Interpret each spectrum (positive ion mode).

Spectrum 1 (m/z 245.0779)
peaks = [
    (55.0547,31.40,"C4H7+"),
    (56.9653,12.24),
    (57.0341,16.58,"C3H5O+"),
    (67.0547,17.10,"C5H7+"),
    (69.0702,18.54,"C5H9+"),
    (71.0861,9.55,"C5H11+"),
    (79.0546,11.75,"C6H7+"),
    (81.0701,26.05,"C6H9+"),
    (83.0857,42.92,"C6H11+"),
    (93.0701,15.27,"C7H9+"),
    (95.0855,15.60,"C7H11+"),
    (97.1012,86.23),
    (99.0806,20.35,"C6H11O+"),
    (107.0857,39.14,"C8H11+"),
    (109.1013,16.54,"C8H13+"),
    (119.0857,13.71,"C9H11+"),
    (121.1012,13.27),
    (125.0961,93.26),
    (135.0804,14.39,"C9H11O+"),
    (146.0961,23.41),
    (153.0912,11.61,"C9H13O2+ (loss of C3HNaO2)"),
    (171.1013,17.33),
    (186.1288,10.46),
    (189.1120,82.28),
    (209.1532,24.01),
    (225.1148,16.76),
    (227.1282,16.48),
    (245.0787,100.00,"precursor")
]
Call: Tentative composition C12H14NaO4+. This scan alone may not settle the call. (p = 0.84). RT = 4.4 min

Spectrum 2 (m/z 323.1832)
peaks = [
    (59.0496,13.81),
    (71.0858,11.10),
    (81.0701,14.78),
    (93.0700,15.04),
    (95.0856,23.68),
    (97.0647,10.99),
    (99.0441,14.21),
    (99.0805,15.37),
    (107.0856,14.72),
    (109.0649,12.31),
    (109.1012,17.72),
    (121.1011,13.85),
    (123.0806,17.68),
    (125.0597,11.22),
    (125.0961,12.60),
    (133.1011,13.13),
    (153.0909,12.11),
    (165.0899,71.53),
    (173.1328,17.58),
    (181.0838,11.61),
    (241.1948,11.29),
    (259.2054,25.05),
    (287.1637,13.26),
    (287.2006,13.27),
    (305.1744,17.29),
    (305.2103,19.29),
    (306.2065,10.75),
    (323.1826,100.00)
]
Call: Small ions: 173.1328 C13H17+, 109.1012 C8H13+, 109.0649 C7H9O+, 107.0856 C8H11+, 99.0805 C6H11O+, 99.0441 C5H7O2+, 95.0856 C7H11+, 93.0700 C7H9+, 81.0701 C6H9+, 71.0858 C5H11+, 59.0496 C3H7O+. RT = 4.4 min

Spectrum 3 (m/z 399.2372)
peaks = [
    (55.0548,20.19,"C4H7+"),
    (67.0546,71.83,"C5H7+"),
    (69.0339,9.64,"C4H5O+"),
    (69.0702,11.41,"C5H9+"),
    (81.0701,22.12,"C6H9+"),
    (83.0857,24.50,"C6H11+"),
    (85.0650,12.21,"C5H9O+"),
    (93.0700,16.13,"C7H9+"),
    (95.0855,20.12,"C7H11+"),
    (97.1013,63.92,"C7H13+"),
    (99.0441,23.71,"C5H7O2+"),
    (107.0856,28.64,"C8H11+"),
    (109.1013,100.00,"C8H13+"),
    (111.0806,11.74,"C7H11O+"),
    (119.0858,15.16,"C9H11+"),
    (121.1016,12.10),
    (123.0806,9.45),
    (125.0962,79.64),
    (135.0803,8.86,"C9H11O+"),
    (137.0961,12.40,"C9H13O+"),
    (153.0913,9.52,"C9H13O2+"),
    (155.1066,14.32,"C9H15O2+"),
    (171.1016,9.35,"C9H15O3+"),
    (173.1177,24.44,"C9H17O3+"),
    (189.1123,56.98,"C9H17O4+"),
    (209.1174,12.94,"C12H17O3+"),
    (227.1280,55.27,"C12H19O4+"),
    (399.2394,57.91,"precursor")
]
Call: Tentative composition C21H35O7+. This scan alone may not settle the call. (p = 0.73). RT = 4.4 min

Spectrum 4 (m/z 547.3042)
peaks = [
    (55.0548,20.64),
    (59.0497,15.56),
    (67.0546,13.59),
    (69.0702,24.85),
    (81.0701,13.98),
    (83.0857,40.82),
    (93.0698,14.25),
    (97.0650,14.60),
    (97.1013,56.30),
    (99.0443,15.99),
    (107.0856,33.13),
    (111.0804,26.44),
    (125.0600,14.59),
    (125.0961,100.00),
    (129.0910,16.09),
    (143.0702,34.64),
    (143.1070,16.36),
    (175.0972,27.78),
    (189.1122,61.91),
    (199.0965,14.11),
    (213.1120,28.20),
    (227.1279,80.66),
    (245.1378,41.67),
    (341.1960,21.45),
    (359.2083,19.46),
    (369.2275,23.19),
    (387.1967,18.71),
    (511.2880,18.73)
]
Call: Tentative formulas, best first: C34H43O6+ (92% of fragment height); C26H47N2O8S+ (96% of fragment height). If C34H43O6+: fragment formulas: 387.1967 C26H27O3+, 369.2275 C20H33O6+, 341.1960 C18H29O6+, 245.1378 C12H21O5+, 227.1279 C12H19O4+, 213.1120 C11H17O4+, 199.0965 C10H15O4+, 189.1122 C9H17O4+, 175.0972 C8H15O4+, 143.1070 C8H15O2+, 143.0702 C7H11O3+, 129.0910 C7H13O2+, 125.0600 C7H9O2+, 111.0804 C7H11O+, 107.0856 C8H11+, 99.0443 C5H7O2+, 97.1013 C7H13+, 97.0650 C6H9O+, 93.0698 C7H9+, 83.0857 C6H11+, 81.0701 C6H9+, 69.0702 C5H9+, 67.0546 C5H7+, 59.0497 C3H7O+, 55.0548 C4H7+. RT = 4.5 min

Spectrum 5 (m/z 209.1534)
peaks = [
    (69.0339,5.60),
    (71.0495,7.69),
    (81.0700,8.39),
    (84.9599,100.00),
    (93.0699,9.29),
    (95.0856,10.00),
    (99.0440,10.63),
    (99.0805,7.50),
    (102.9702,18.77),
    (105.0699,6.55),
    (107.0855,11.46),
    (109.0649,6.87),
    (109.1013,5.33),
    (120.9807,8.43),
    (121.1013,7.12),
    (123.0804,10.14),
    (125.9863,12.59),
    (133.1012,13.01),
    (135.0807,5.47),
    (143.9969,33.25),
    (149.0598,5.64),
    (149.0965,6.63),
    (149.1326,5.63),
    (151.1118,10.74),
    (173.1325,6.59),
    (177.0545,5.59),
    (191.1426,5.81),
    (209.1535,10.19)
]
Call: Composition C13H21O2+; not identified further. This scan alone may not settle the call. Much of the strong signal is not assigned to this ion. RT = 4.4 min

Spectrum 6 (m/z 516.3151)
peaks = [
    (71.0494,29.39,"C4H7O+"),
    (81.0700,40.67,"C6H9+"),
    (83.0857,24.27,"C6H11+"),
    (93.0700,35.25,"C7H9+"),
    (95.0493,31.81,"C6H7O+"),
    (95.0855,36.55,"C7H11+"),
    (97.1011,27.00,"C7H13+"),
    (99.0442,59.86,"C5H7O2+"),
    (107.0857,48.49,"C8H11+"),
    (109.0650,39.04,"C7H9O+"),
    (109.1015,27.66,"C8H13+"),
    (121.1011,35.96),
    (123.0805,30.22),
    (125.0960,83.59),
    (135.0804,26.42,"C9H11O+"),
    (137.0961,27.03,"C9H13O+"),
    (139.0751,23.45,"C8H11O2+"),
    (149.0963,82.37,"C10H13O+"),
    (151.1120,24.94,"C10H15O+"),
    (153.0913,39.50,"C9H13O2+"),
    (163.1113,24.66,"C11H15O+"),
    (167.1068,70.65,"C10H15O2+"),
    (183.1016,31.81,"C10H15O3+"),
    (195.1017,51.51,"C11H15O3+"),
    (227.1266,30.35),
    (275.1636,48.00,"C17H23O3+"),
    (293.1746,100.00,"C17H25O4+"),
    (481.2804,39.62,"C26H41O8+ (loss of H2O + NH3)")
]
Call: Tentative composition C26H46NO9+. (p = 0.51). RT = 4.5 min.
Candidates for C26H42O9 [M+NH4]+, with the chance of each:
Pseudomonic acid D, CC(=CC(=O)OCCCCC=CCCC(=O)O)CC1OCC(CC2OC2C(C)C(C)O)C(O)C1O, p=0.43
other, p=0.57

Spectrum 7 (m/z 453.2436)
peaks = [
    (55.0547,6.17,"C4H7+"),
    (67.0547,5.21,"C5H7+"),
    (79.0544,4.54,"C6H7+"),
    (81.0700,9.79,"C6H9+"),
    (83.0857,8.00,"C6H11+"),
    (93.0701,10.52,"C7H9+"),
    (95.0493,5.15,"C6H7O+"),
    (95.0856,15.08,"C7H11+"),
    (97.1012,15.50,"C7H13+"),
    (99.0442,5.74,"C5H7O2+"),
    (107.0856,14.82,"C8H11+"),
    (109.1012,7.37,"C8H13+"),
    (119.0855,7.69,"C9H11+"),
    (121.1012,8.72),
    (123.0807,4.98),
    (125.0962,19.95),
    (133.1011,6.63),
    (135.0807,5.16,"C9H11O+"),
    (135.1170,16.99,"C10H15+"),
    (145.1011,10.89,"C11H13+"),
    (163.1118,28.44,"C11H15O+"),
    (189.1121,12.42,"C9H17O4+"),
    (209.1151,24.50,"C10H18NaO3+"),
    (211.0946,7.53,"C9H16NaO4+"),
    (227.1279,48.63,"C12H19O4+"),
    (265.1410,16.25,"C13H22NaO4+"),
    (267.1201,8.01,"C12H20NaO5+"),
    (453.2434,100.00,"precursor")
]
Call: Tentative composition C22H38NaO8+. Another ion of the same compound would help confirm this. (p = 0.79). RT = 4.3 min

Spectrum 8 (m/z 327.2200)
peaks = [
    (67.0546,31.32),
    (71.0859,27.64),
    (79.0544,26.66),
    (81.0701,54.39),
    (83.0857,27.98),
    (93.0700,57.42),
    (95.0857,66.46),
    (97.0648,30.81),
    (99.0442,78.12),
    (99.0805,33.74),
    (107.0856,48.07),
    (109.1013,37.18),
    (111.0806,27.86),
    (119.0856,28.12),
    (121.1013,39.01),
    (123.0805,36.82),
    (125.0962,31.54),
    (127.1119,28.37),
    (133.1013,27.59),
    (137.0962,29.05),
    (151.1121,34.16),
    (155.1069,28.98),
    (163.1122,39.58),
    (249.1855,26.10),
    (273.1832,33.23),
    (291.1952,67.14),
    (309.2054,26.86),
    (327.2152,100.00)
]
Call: Small ions: 163.1122 C11H15O+, 151.1121 C10H15O+, 137.0962 C9H13O+, 127.1119 C8H15O+, 119.0856 C9H11+, 111.0806 C7H11O+, 109.1013 C8H13+, 107.0856 C8H11+, 99.0805 C6H11O+, 99.0442 C5H7O2+, 97.0648 C6H9O+, 95.0857 C7H11+, 93.0700 C7H9+, 83.0857 C6H11+, 81.0701 C6H9+, 79.0544 C6H7+, 71.0859 C5H11+, 67.0546 C5H7+. RT = 4.4 min

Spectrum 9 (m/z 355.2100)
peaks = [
    (81.0700,4.25,"C6H9+"),
    (93.0699,6.37,"C7H9+"),
    (95.0856,5.29,"C7H11+"),
    (97.1012,7.20,"C7H13+"),
    (107.0856,78.22,"C8H11+"),
    (121.1013,12.54),
    (125.0962,12.59),
    (149.0962,14.34,"C10H13O+"),
    (167.1068,100.00,"C10H15O2+"),
    (189.1122,14.73,"C9H17O4+")
]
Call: Likely formula C19H30O6 ([M+H]+, ion C19H31O6+). (p = 0.89). RT = 4.3 min

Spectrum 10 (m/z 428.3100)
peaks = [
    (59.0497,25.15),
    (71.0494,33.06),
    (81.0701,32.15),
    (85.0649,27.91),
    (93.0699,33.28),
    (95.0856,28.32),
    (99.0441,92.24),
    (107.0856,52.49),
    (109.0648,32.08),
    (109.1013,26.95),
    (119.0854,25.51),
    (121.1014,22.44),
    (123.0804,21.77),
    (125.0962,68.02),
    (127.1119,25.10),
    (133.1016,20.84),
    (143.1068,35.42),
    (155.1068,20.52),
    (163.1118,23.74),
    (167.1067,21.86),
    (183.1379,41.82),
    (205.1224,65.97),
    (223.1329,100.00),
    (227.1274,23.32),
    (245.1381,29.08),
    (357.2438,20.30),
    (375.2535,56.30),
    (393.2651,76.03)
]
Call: Small ions: 155.1068 C9H15O2+, 143.1068 C8H15O2+, 127.1119 C8H15O+, 119.0854 C9H11+, 109.1013 C8H13+, 109.0648 C7H9O+, 107.0856 C8H11+, 95.0856 C7H11+, 93.0699 C7H9+, 85.0649 C5H9O+, 81.0701 C6H9+, 71.0494 C4H7O+, 59.0497 C3H7O+. RT = 4.4 min

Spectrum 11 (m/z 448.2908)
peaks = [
    (55.0548,8.01,"C4H7+"),
    (59.0497,5.66,"C3H7O+"),
    (67.0545,10.80,"C5H7+"),
    (81.0701,18.21,"C6H9+"),
    (83.0857,15.12,"C6H11+"),
    (93.0701,9.97,"C7H9+"),
    (95.0855,7.18,"C7H11+"),
    (97.1013,27.98,"C7H13+"),
    (99.0442,5.62,"C5H7O2+"),
    (107.0856,12.92,"C8H11+"),
    (109.1015,8.81,"C8H13+"),
    (111.0806,8.03,"C7H11O+"),
    (119.0858,5.56,"C9H11+"),
    (123.1169,44.82,"C9H15+"),
    (125.0962,48.80),
    (133.0649,24.07,"C9H9O+"),
    (133.1013,20.04),
    (134.0682,6.39),
    (135.0806,7.54,"C9H11O+"),
    (151.1122,6.71,"C10H15O+"),
    (171.1018,11.48,"C9H15O3+"),
    (187.1330,37.79,"C10H19O3+"),
    (189.1123,53.61,"C9H17O4+"),
    (227.1281,90.43,"C12H19O4+"),
    (243.1591,60.45,"C13H23O4+"),
    (245.1384,100.00,"C12H21O5+"),
    (413.2542,54.49,"C22H37O7+ (loss of H2O + NH3)"),
    (448.2856,7.13,"precursor")
]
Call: Tentative composition C22H42NO8+. RT = 4.4 min

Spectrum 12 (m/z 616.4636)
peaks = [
    (57.0340,5.65,"C3H5O+"),
    (59.0496,100.00,"C3H7O+"),
    (115.0756,4.52,"C6H11O2+"),
    (117.0911,40.43,"C6H13O2+"),
    (125.0961,5.14),
    (139.0755,4.16,"C8H11O2+"),
    (175.1330,15.30,"C9H19O3+"),
    (227.1281,7.66,"C12H19O4+"),
    (233.1746,4.88,"C12H25O4+")
]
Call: Likely PPG (10), CC(O)COC(C)COC(C)COC(C)COC(C)COC(C)COC(C)COC(C)COC(C)COC(C)CO (C30H62O11, [M+NH4]+). Class: Organooxygen compounds. (p = 0.78). RT = 4.5 min.
Candidates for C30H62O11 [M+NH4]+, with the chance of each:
PPG (10), CC(O)COC(C)COC(C)COC(C)COC(C)COC(C)COC(C)COC(C)COC(C)COC(C)CO, p=0.78
CC(O)COC(C)COC(C)COC(C)COC(C)COCC(C)OCC(C)OCC(C)OCC(C)OCC(C)O, p=0.06
other, p=0.16

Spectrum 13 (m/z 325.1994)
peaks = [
    (69.0702,31.13,"C5H9+"),
    (71.0859,35.33,"C5H11+"),
    (81.0701,54.25,"C6H9+"),
    (83.0494,30.08,"C5H7O+"),
    (93.0700,50.49,"C7H9+"),
    (95.0492,32.69,"C6H7O+"),
    (95.0856,68.07,"C7H11+"),
    (97.0649,33.94,"C6H9O+"),
    (99.0442,44.02,"C5H7O2+"),
    (99.0805,38.79,"C6H11O+"),
    (105.0701,32.47,"C8H9+"),
    (107.0855,58.69,"C8H11+"),
    (109.1014,39.55,"C8H13+"),
    (121.1013,31.76),
    (123.0805,100.00),
    (125.0962,37.74),
    (133.1013,28.59),
    (135.0807,35.13,"C9H11O+"),
    (137.0961,51.17,"C9H13O+"),
    (149.0963,31.91,"C10H13O+"),
    (151.0755,50.15,"C9H11O2+"),
    (164.1071,61.57),
    (205.1225,49.32,"C13H17O2+"),
    (288.1953,36.38),
    (289.1767,58.01),
    (306.2064,48.97),
    (307.1855,44.82),
    (325.1985,33.20,"precursor")
]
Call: Tentative composition C18H29O5+. This scan alone may not settle the call. (p = 0.82). RT = 4.4 min

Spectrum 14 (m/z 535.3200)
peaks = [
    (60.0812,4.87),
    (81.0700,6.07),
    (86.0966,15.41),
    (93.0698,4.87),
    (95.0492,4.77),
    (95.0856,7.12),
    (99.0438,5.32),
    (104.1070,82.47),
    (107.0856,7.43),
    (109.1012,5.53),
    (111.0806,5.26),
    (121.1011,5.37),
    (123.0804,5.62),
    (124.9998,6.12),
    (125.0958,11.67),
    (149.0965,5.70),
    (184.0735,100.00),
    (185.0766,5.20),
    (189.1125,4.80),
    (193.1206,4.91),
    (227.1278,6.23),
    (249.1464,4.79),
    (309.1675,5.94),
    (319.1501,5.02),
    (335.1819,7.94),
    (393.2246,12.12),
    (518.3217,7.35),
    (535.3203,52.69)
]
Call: A weak lead: PC 18:2, C26H48NO8P, [M+H]+. What was isolated is the M+1 isotope of that ion. (p = 0.52). RT = 4.4 min

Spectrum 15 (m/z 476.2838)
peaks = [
    (55.0547,4.89,"C4H7+"),
    (59.0496,7.73,"C3H7O+"),
    (67.0547,6.55,"C5H7+"),
    (81.0700,7.54,"C6H9+"),
    (83.0494,4.70,"C5H7O+"),
    (83.0857,6.09,"C6H11+"),
    (91.0542,6.38,"C7H7+"),
    (93.0700,7.98,"C7H9+"),
    (95.0857,5.40,"C7H11+"),
    (97.1012,13.54,"C7H13+"),
    (99.0442,11.37,"C5H7O2+"),
    (105.0700,5.11,"C8H9+"),
    (107.0856,14.94,"C8H11+"),
    (109.1013,16.66,"C8H13+"),
    (123.1168,5.02,"C9H15+"),
    (125.0962,22.47),
    (133.1012,32.86),
    (151.1118,28.00,"C10H15O+"),
    (169.1225,4.65,"C10H17O2+"),
    (183.1016,6.37,"C10H15O3+"),
    (189.1122,16.52,"C9H17O4+"),
    (227.1279,54.74,"C12H19O4+"),
    (245.1382,15.36,"C12H21O5+"),
    (253.1434,100.00,"C14H21O4+"),
    (254.1464,5.93),
    (271.1536,19.23,"C14H23O5+"),
    (423.2372,19.97,"C23H35O7+ (loss of 2 H2O + NH3)"),
    (441.2486,35.52,"C23H37O8+ (loss of H2O + NH3)")
]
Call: Likely formula C23H38O9 ([M+NH4]+, ion C23H42NO9+). This scan alone may not settle the call. (p = 0.71). RT = 4.4 min

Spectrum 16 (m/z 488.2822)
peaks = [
    (55.0547,4.17,"C4H7+"),
    (81.0701,5.10,"C6H9+"),
    (83.0857,5.33,"C6H11+"),
    (93.0700,5.65,"C7H9+"),
    (95.0857,7.14,"C7H11+"),
    (97.1013,14.98,"C7H13+"),
    (107.0856,9.63,"C8H11+"),
    (121.1012,4.21),
    (125.0962,27.12),
    (135.1169,16.49,"C10H15+"),
    (145.1014,7.53,"C11H13+"),
    (163.1120,28.98,"C11H15O+"),
    (171.1017,5.93,"C9H15O3+"),
    (181.1223,6.36,"C11H17O2+"),
    (189.1123,31.49,"C9H17O4+"),
    (227.1281,100.00,"C12H19O4+"),
    (228.1313,4.08),
    (245.1384,62.40,"C12H21O5+"),
    (283.1537,21.33,"C15H23O5+"),
    (453.2485,27.66,"C24H37O8+ (loss of H2O + NH3)")
]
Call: Tentative composition C24H42NO9+. Another ion of the same compound would help confirm this. (p = 0.61). RT = 4.4 min

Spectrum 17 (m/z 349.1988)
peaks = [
    (55.0548,6.05,"C4H7+"),
    (67.0547,5.94,"C5H7+"),
    (69.0703,5.31,"C5H9+"),
    (71.0495,5.79,"C4H7O+"),
    (71.0859,6.12,"C5H11+"),
    (81.0700,11.93,"C6H9+"),
    (83.0858,5.27,"C6H11+"),
    (93.0700,9.09,"C7H9+"),
    (95.0856,9.61,"C7H11+"),
    (97.1012,7.94,"C7H13+"),
    (99.0442,8.64,"C5H7O2+"),
    (99.0804,5.56,"C6H11O+"),
    (105.0701,5.17,"C8H9+"),
    (107.0856,10.94,"C8H11+"),
    (109.0651,6.66,"C7H9O+"),
    (109.1009,7.46,"C8H13+"),
    (119.0857,8.17,"C9H11+"),
    (121.1015,7.89),
    (123.0806,7.32),
    (125.0960,15.20),
    (133.1011,5.26),
    (135.0807,5.61,"C9H11O+"),
    (163.1118,5.74,"C11H15O+"),
    (165.0908,8.76,"C10H13O2+"),
    (167.1072,7.16,"C10H15O2+"),
    (189.1122,15.78,"C9H17O4+"),
    (331.1902,9.00,"C20H27O4+ (loss of H2O)"),
    (349.1993,100.00,"precursor")
]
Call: Composition C20H29O5+; not identified further. This scan alone may not settle the call. (p = 0.98). RT = 4.5 min

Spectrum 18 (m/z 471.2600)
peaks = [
    (55.0547,8.96,"C4H7+"),
    (81.0701,13.87,"C6H9+"),
    (83.0857,11.64,"C6H11+"),
    (93.0700,17.37,"C7H9+"),
    (95.0857,20.86,"C7H11+"),
    (97.1011,21.15,"C7H13+"),
    (99.0442,17.66,"C5H7O2+"),
    (107.0855,20.58,"C8H11+"),
    (109.0649,12.73,"C7H9O+"),
    (109.1012,16.47,"C8H13+"),
    (119.0857,12.66,"C9H11+"),
    (121.1014,15.36),
    (125.0961,47.27),
    (135.1167,23.96,"C10H15+"),
    (145.1014,10.33,"C11H13+"),
    (149.0963,11.04,"C10H13O+"),
    (153.0913,10.28,"C9H13O2+"),
    (163.1120,34.96,"C11H15O+"),
    (165.0915,9.12,"C10H13O2+"),
    (181.1222,10.66,"C11H17O2+"),
    (183.1014,11.72,"C10H15O3+"),
    (189.1121,30.10,"C9H17O4+"),
    (209.1170,17.47,"C12H17O3+"),
    (227.1280,100.00,"C12H19O4+"),
    (245.1383,47.90,"C12H21O5+"),
    (283.1538,14.37,"C15H23O5+"),
    (435.2780,9.20),
    (453.2459,14.77)
]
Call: Likely formula C24H38O9 ([M+H]+, ion C24H39O9+). (p = 0.82). RT = 4.4 min

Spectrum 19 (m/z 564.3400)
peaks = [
    (55.0548,19.27,"C4H7+"),
    (67.0545,12.82,"C5H7+"),
    (69.0703,19.64,"C5H9+"),
    (83.0857,39.43,"C6H11+"),
    (97.1013,57.08,"C7H13+"),
    (107.0856,24.08,"C8H11+"),
    (111.0804,22.30,"C7H11O+"),
    (125.0602,13.09,"C7H9O2+"),
    (125.0961,84.08),
    (143.0703,43.65,"C7H11O3+"),
    (143.1066,13.15,"C8H15O2+"),
    (175.0967,28.56,"C8H15O4+"),
    (189.1122,68.12,"C9H17O4+"),
    (199.0967,22.14,"C10H15O4+"),
    (213.1118,32.30,"C11H17O4+"),
    (227.1280,100.00,"C12H19O4+"),
    (231.1217,12.94,"C11H19O5+"),
    (245.1383,57.52,"C12H21O5+"),
    (341.1958,27.20,"C18H29O6+"),
    (355.2117,13.78,"C19H31O6+"),
    (359.2068,32.98,"C18H31O7+"),
    (369.2282,24.66,"C20H33O6+"),
    (373.2236,21.17,"C19H33O7+"),
    (387.1947,24.38),
    (387.2462,22.69),
    (415.2328,13.55,"C21H35O8+"),
    (511.2905,25.42,"C27H43O9+ (loss of 2 H2O + NH3)"),
    (529.3007,14.60,"C27H45O10+ (loss of H2O + NH3)")
]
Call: Tentative composition C27H50NO11+. RT = 4.5 min

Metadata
Organism or sample type: Homo sapiens
Mass spectrometer: Q Exactive
Preparation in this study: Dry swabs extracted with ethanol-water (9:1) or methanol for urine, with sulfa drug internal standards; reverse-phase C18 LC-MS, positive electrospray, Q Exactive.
Sample metadata: material: anal region; clinical group: healthy; method: C18 positive ESI, Q Exactive; extract: ethanol-water (9:1)
Data set: Amerindians UrbanizationGradient
Tags: feces, urine, skin, urban
